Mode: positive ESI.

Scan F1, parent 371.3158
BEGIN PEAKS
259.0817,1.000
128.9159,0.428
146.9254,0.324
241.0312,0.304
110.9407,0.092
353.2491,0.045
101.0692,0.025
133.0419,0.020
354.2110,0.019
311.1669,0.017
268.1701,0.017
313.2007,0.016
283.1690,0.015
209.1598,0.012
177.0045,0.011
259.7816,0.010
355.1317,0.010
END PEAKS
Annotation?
Ion formula C22H43O4+; adduct and structure open. This scan alone may not settle the call. Some main peaks are unassigned, so the spectrum may be mixed. Eluted at 732 s.

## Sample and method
Species: Homo sapiens
Instrument: LTQ Velos ETD
Clinical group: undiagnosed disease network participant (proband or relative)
Material: blood plasma
Method: LC-MS/MS lipidomics positive mode
Study: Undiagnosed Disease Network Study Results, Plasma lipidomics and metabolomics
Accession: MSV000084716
